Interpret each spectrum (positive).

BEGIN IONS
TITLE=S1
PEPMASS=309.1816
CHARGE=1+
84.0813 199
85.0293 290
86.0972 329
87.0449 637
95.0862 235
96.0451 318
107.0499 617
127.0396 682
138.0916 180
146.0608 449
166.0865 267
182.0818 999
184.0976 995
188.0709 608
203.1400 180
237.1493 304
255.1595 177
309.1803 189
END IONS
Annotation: Ranked ion formulas (unconfirmed): C16H25N2O4+, score 0.61. The first would be C16H24N2O4 as [M+H]+. Assuming C16H25N2O4+: main product ions: 255.1595 C14H23O4+, 237.1493 C14H21O3+, 203.1400 C9H19N2O3+, 184.0976 C9H14NO3+, 182.0818 C9H12NO3+, 166.0865 C9H12NO2+, 146.0608 C9H8NO+, 138.0916 C8H12NO+, 127.0396 C6H7O3+, 107.0499 C7H7O+, 96.0451 C5H6NO+, 95.0862 C7H11+, 87.0449 C4H7O2+, 86.0972 C5H12N+, 85.0293 C4H5O2+, 84.0813 C5H10N+. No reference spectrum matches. tR 6.0 min.

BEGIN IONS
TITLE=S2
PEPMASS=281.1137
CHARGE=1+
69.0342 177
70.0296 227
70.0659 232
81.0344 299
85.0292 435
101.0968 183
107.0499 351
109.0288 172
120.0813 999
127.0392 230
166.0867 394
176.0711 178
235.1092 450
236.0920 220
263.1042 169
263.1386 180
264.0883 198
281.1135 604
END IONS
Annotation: Likely Asp-Phe, NC(CC(=O)O)C(=O)NC(Cc1ccccc1)C(=O)O or a close isomer (C13H16N2O5, [M+H]+). tR 5.3 min.
Annotated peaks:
m/z 281.1135 precursor
m/z 264.0883 C13H14NO5+
m/z 263.1042 C13H15N2O4+
m/z 235.1092 C12H15N2O3+
m/z 176.0711 C10H10NO2+
m/z 166.0867 C9H12NO2+
m/z 127.0392 C6H7O3+
m/z 120.0813 C8H10N+
m/z 109.0288 C6H5O2+
m/z 107.0499 C7H7O+
m/z 101.0968 C6H13O+
m/z 85.0292 C4H5O2+
m/z 81.0344 C5H5O+
m/z 70.0659 C4H8N+
m/z 70.0296 C3H4NO+
m/z 69.0342 C4H5O+
Candidates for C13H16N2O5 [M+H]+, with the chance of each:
Asp-Phe, NC(CC(=O)O)C(=O)NC(Cc1ccccc1)C(=O)O 44%
beta-aspartyl-phenylalanine, NC(CC(=O)NC(Cc1ccccc1)C(=O)O)C(=O)O 9%
H-phe-asp-oh, NC(Cc1ccccc1)C(=O)NC(CC(=O)O)C(=O)O 9%
other 38%

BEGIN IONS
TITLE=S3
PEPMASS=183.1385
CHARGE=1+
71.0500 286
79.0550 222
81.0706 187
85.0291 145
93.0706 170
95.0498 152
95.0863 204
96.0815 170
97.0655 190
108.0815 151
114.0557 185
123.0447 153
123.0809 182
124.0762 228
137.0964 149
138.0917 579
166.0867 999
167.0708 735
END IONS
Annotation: Best ion formula, uncertain: C11H19O2+. Some main peaks are unassigned, so the spectrum may be mixed. tR 5.4 min.

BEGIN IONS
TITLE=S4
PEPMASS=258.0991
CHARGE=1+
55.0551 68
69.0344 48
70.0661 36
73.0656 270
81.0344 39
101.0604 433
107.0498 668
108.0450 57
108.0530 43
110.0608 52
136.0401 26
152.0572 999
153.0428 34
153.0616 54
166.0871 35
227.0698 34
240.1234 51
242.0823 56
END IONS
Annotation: C12H12N5O2+; most likely C12H11N5O2 as [M+H]+. No structure assigned. tR 5.3 min.
Annotated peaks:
m/z 152.0572 C5H6N5O+
m/z 110.0608 C6H8NO+
m/z 108.0450 C6H6NO+
m/z 107.0498 C7H7O+
m/z 69.0344 C4H5O+
m/z 55.0551 C4H7+

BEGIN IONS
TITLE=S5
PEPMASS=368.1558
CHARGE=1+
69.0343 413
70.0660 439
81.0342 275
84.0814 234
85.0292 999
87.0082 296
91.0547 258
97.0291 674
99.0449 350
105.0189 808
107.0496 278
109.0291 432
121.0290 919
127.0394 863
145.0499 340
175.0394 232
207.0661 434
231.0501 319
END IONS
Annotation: Best ion formula, uncertain: C14H26NO10+. tR 6.1 min.
Annotated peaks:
m/z 207.0661 C11H11O4+
m/z 175.0394 C10H7O3+
m/z 145.0499 C6H9O4+
m/z 127.0394 C6H7O3+
m/z 121.0290 C7H5O2+
m/z 109.0291 C6H5O2+
m/z 107.0496 C7H7O+
m/z 105.0189 C3H5O4+
m/z 99.0449 C5H7O2+
m/z 97.0291 C5H5O2+
m/z 91.0547 C7H7+
m/z 87.0082 C3H3O3+
m/z 85.0292 C4H5O2+
m/z 81.0342 C5H5O+
m/z 69.0343 C4H5O+

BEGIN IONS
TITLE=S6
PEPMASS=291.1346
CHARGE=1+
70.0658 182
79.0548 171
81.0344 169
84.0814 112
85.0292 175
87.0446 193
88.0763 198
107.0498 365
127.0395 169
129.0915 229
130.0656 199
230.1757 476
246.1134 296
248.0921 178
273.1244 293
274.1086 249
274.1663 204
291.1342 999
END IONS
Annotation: Best ion formula, uncertain: C15H19N2O4+. tR 6.1 min.
Annotated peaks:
m/z 291.1342 precursor
m/z 274.1086 C15H16NO4+
m/z 273.1244 C15H17N2O3+
m/z 248.0921 C13H14NO4+
m/z 246.1134 C14H16NO3+
m/z 130.0656 C9H8N+
m/z 129.0915 C7H13O2+
m/z 127.0395 C6H7O3+
m/z 107.0498 C7H7O+
m/z 88.0763 C4H10NO+
m/z 87.0446 C4H7O2+
m/z 85.0292 C4H5O2+
m/z 84.0814 C5H10N+
m/z 81.0344 C5H5O+
m/z 79.0548 C6H7+
m/z 70.0658 C4H8N+

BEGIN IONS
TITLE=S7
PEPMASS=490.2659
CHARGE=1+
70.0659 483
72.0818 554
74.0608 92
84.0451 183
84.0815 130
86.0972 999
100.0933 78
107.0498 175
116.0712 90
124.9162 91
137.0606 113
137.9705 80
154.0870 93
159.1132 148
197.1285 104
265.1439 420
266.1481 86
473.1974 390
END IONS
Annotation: Low-mass fragments fit 159.1132 C7H15N2O2+, 154.0870 C8H12NO2+, 137.0606 C8H9O2+, 116.0712 C5H10NO2+, 107.0498 C7H7O+, 86.0972 C5H12N+, 84.0815 C5H10N+, 84.0451 C4H6NO+, 74.0608 C3H8NO+, 70.0659 C4H8N+. Formula: undetermined. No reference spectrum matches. tR 5.8 min.

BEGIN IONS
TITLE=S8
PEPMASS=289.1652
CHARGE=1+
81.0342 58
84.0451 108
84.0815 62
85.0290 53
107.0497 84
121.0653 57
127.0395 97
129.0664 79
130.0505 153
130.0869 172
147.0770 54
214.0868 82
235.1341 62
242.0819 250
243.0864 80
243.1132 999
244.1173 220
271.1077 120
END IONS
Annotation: Best ion formula, uncertain: C14H25O6+. This ion alone may not settle the call. Some main peaks are unassigned, so the spectrum may be mixed. tR 6.2 min.

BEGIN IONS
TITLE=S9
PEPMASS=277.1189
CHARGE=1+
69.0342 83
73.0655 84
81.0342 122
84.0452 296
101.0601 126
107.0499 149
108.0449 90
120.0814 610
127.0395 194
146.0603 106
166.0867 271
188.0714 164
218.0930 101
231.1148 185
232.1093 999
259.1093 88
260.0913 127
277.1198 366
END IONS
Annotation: C14H17N2O4+; most likely C14H16N2O4 as [M+H]+. No structure assigned. tR 5.5 min.
Annotated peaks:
m/z 277.1198 precursor
m/z 259.1093 C14H15N2O3+
m/z 231.1148 C13H15N2O2+
m/z 188.0714 C11H10NO2+
m/z 166.0867 C9H12NO2+
m/z 146.0603 C9H8NO+
m/z 127.0395 C6H7O3+
m/z 120.0814 C8H10N+
m/z 108.0449 C6H6NO+
m/z 107.0499 C7H7O+
m/z 101.0601 C5H9O2+
m/z 84.0452 C4H6NO+
m/z 81.0342 C5H5O+
m/z 73.0655 C4H9O+
m/z 69.0342 C4H5O+

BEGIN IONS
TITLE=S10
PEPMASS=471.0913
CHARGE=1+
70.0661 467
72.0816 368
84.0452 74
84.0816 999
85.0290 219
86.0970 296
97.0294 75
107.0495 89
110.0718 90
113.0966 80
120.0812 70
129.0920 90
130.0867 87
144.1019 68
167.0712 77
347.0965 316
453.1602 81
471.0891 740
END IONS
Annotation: Low-mass fragments fit 167.0712 C9H11O3+, 130.0867 C6H12NO2+, 129.0920 C7H13O2+, 120.0812 C8H10N+, 113.0966 C7H13O+, 110.0718 C5H8N3+, 107.0495 C7H7O+, 97.0294 C5H5O2+, 86.0970 C5H12N+, 85.0290 C4H5O2+, 84.0816 C5H10N+, 84.0452 C4H6NO+, 72.0816 C4H10N+. Formula: undetermined. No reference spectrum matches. tR 5.8 min.

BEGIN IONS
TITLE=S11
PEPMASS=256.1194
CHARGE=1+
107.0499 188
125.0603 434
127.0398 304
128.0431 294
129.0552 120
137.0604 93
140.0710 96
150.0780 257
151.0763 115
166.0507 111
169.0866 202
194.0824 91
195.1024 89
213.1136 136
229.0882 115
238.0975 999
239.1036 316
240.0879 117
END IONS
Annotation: Neutral losses: HNCO to 213.1136. Low-mass fragments fit 151.0763 C9H11O2+, 150.0780 C6H8N5+, 140.0710 C7H10NO2+, 137.0604 C8H9O2+, 129.0552 C6H9O3+, 127.0398 C6H7O3+, 125.0603 C7H9O2+, 107.0499 C7H7O+. Formula: undetermined. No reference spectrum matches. tR 5.9 min.

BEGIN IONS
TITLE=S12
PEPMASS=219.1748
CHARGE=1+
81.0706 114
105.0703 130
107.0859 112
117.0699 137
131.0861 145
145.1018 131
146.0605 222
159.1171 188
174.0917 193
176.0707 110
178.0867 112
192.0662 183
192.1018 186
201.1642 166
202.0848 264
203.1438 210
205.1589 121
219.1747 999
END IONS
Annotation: The ion is C15H23O+. tR 6.0 min.
Annotated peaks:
m/z 219.1747 precursor
m/z 205.1589 C14H21O+
m/z 203.1438 C14H19O+
m/z 201.1642 C15H21+
m/z 159.1171 C12H15+
m/z 145.1018 C11H13+
m/z 131.0861 C10H11+
m/z 117.0699 C9H9+
m/z 107.0859 C8H11+
m/z 105.0703 C8H9+
m/z 81.0706 C6H9+

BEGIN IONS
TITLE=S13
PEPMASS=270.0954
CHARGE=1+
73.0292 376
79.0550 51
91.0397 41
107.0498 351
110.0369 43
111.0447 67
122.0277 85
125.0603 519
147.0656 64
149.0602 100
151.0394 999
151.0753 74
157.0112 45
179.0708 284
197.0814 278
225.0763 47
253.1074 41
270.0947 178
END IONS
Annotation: Best ion formula, uncertain: C10H17NNaO6+. This ion alone may not settle the call. tR 6.0 min.
Annotated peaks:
m/z 270.0947 precursor
m/z 197.0814 C10H13O4+
m/z 179.0708 C10H11O3+
m/z 157.0112 C4H6NaO5+
m/z 151.0753 C9H11O2+
m/z 151.0394 C8H7O3+
m/z 149.0602 C9H9O2+
m/z 147.0656 C6H11O4+
m/z 125.0603 C7H9O2+
m/z 111.0447 C6H7O2+
m/z 107.0498 C7H7O+
m/z 91.0397 C3H7O3+
m/z 79.0550 C6H7+
m/z 73.0292 C3H5O2+

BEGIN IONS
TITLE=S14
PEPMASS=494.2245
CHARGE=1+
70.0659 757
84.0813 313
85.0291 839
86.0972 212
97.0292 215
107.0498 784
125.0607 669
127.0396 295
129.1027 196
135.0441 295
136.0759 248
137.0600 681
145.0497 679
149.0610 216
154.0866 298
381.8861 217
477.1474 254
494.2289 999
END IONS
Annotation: Low-mass fragments fit 154.0866 C8H12NO2+, 129.1027 C6H13N2O+, 127.0396 C6H7O3+, 125.0607 C7H9O2+, 107.0498 C7H7O+, 97.0292 C5H5O2+, 86.0972 C5H12N+, 85.0291 C4H5O2+, 84.0813 C5H10N+, 70.0659 C4H8N+. Formula: undetermined. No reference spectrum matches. tR 6.0 min.

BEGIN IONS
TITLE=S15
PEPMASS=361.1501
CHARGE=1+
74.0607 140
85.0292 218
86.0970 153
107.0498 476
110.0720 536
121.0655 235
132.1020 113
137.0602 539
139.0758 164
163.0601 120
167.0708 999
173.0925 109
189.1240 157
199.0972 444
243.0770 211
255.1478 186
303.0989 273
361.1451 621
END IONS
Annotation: Neutral losses: C6H10O5 to 199.0972. Low-mass fragments fit 173.0925 C7H13N2O3+, 121.0655 C8H9O+, 110.0720 C5H8N3+, 107.0498 C7H7O+, 86.0970 C5H12N+, 85.0292 C4H5O2+, 74.0607 C3H8NO+. Formula: undetermined. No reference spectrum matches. tR 5.4 min.

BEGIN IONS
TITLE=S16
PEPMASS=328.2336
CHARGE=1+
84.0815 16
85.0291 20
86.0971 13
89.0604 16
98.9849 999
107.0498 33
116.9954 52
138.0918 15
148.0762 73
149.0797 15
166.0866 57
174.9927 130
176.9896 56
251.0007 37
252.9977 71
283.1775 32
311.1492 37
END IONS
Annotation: The ion is C14H34NO7+. Some main peaks are unassigned, so the spectrum may be mixed. tR 6.0 min.

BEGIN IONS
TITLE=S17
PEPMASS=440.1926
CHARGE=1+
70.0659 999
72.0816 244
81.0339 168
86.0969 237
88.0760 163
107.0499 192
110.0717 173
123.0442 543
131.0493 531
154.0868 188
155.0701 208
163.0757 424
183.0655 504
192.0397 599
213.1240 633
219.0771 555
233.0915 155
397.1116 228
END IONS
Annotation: The ion is C21H30NO9+. This scan alone may not settle the call. tR 5.4 min.
Annotated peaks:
m/z 183.0655 C9H11O4+
m/z 163.0757 C10H11O2+
m/z 154.0868 C8H12NO2+
m/z 131.0493 C9H7O+
m/z 123.0442 C7H7O2+
m/z 107.0499 C7H7O+
m/z 81.0339 C5H5O+

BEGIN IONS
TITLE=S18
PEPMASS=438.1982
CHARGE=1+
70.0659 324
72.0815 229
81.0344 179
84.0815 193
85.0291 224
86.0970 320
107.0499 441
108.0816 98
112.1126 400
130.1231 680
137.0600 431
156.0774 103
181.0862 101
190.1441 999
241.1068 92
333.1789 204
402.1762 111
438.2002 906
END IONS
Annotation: The ion is C18H32NO11+. This scan alone may not settle the call. tR 5.5 min.
Annotated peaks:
m/z 438.2002 precursor
m/z 190.1441 C9H20NO3+
m/z 181.0862 C10H13O3+
m/z 137.0600 C8H9O2+
m/z 107.0499 C7H7O+
m/z 85.0291 C4H5O2+
m/z 81.0344 C5H5O+

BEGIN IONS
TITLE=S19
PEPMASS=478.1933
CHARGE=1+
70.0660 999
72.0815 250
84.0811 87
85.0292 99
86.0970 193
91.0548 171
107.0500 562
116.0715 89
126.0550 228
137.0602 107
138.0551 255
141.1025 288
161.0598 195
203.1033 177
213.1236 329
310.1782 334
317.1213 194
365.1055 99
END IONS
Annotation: Low-mass fragments fit 141.1025 C7H13N2O+, 116.0715 C5H10NO2+, 107.0500 C7H7O+, 91.0548 C7H7+, 86.0970 C5H12N+, 85.0292 C4H5O2+, 84.0811 C5H10N+, 72.0815 C4H10N+, 70.0660 C4H8N+. Formula: undetermined. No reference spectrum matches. tR 5.8 min.

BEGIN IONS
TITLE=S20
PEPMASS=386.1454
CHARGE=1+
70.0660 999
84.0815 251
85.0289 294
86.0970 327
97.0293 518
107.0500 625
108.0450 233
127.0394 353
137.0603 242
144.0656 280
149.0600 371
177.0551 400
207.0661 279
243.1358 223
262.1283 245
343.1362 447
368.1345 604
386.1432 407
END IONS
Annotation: C17H24NO9+; most likely C17H23NO9 as [M+H]+. No structure assigned. tR 6.0 min.
Annotated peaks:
m/z 386.1432 precursor
m/z 207.0661 C11H11O4+
m/z 177.0551 C10H9O3+
m/z 149.0600 C9H9O2+
m/z 144.0656 C6H10NO3+
m/z 137.0603 C8H9O2+
m/z 127.0394 C6H7O3+
m/z 108.0450 C6H6NO+
m/z 107.0500 C7H7O+
m/z 97.0293 C5H5O2+
m/z 86.0970 C5H12N+
m/z 85.0289 C4H5O2+
m/z 84.0815 C5H10N+
m/z 70.0660 C4H8N+

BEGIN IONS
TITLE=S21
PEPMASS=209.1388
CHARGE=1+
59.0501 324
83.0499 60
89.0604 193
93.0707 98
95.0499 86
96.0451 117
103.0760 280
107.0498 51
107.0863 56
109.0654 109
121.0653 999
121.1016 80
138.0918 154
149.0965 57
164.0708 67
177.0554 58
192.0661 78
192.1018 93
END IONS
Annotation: C9H21O5+; most likely C9H20O5 as [M+H]+. No structure assigned. tR 5.6 min.
Annotated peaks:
m/z 121.0653 C8H9O+
m/z 109.0654 C7H9O+
m/z 107.0863 C8H11+
m/z 107.0498 C7H7O+
m/z 103.0760 C5H11O2+
m/z 95.0499 C6H7O+
m/z 93.0707 C7H9+
m/z 89.0604 C4H9O2+
m/z 83.0499 C5H7O+
m/z 59.0501 C3H7O+
Candidates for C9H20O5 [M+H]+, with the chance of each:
COCCOCCOCCOCCO 46%
other 54%

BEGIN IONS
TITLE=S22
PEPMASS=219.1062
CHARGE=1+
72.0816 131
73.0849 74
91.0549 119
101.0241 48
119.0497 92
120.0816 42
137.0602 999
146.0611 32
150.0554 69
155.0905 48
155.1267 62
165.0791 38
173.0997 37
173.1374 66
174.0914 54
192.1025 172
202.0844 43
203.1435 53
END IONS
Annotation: Formula: undetermined. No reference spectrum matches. tR 5.4 min.

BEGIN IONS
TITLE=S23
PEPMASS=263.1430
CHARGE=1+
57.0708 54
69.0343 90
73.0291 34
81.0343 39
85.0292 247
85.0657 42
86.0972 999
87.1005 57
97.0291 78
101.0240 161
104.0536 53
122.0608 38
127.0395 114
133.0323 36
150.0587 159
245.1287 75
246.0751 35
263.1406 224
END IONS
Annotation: C11H23N2O3S+; most likely C11H22N2O3S as [M+H]+. No structure assigned. This scan alone may not settle the call. tR 5.7 min.
Annotated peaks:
m/z 150.0587 C5H12NO2S+
m/z 127.0395 C6H7O3+
m/z 104.0536 C4H10NS+
m/z 101.0240 C4H5O3+
m/z 97.0291 C5H5O2+
m/z 86.0972 C5H12N+
m/z 85.0657 C5H9O+
m/z 85.0292 C4H5O2+
m/z 69.0343 C4H5O+
m/z 57.0708 C4H9+
Candidates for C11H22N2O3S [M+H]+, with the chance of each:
methionylisoleucine, CCC(C)C(NC(=O)C(N)CCSC)C(=O)O 30%
Met-Leu, CSCCC(N)C(=O)NC(CC(C)C)C(=O)O 16%
other 54%

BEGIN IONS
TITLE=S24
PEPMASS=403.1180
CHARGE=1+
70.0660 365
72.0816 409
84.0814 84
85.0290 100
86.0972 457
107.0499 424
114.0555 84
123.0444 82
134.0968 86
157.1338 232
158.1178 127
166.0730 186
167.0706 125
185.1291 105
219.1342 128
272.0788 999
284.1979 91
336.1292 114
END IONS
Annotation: Low-mass fragments fit 166.0730 C6H8N5O+, 134.0968 C9H12N+, 123.0444 C7H7O2+, 114.0555 C5H8NO2+, 107.0499 C7H7O+, 86.0972 C5H12N+, 85.0290 C4H5O2+, 84.0814 C5H10N+, 72.0816 C4H10N+, 70.0660 C4H8N+. Formula: undetermined. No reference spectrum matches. tR 5.8 min.

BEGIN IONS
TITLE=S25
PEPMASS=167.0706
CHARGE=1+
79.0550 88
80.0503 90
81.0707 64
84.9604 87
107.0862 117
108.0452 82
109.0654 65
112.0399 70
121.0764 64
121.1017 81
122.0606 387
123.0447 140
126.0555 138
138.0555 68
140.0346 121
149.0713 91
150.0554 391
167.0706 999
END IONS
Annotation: The ion is C9H11O3+. May be an in-source fragment. tR 5.3 min.

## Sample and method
Organism: Cyrtopodium glutiniferum
Acquired on: Q Exactive Plus
Preparation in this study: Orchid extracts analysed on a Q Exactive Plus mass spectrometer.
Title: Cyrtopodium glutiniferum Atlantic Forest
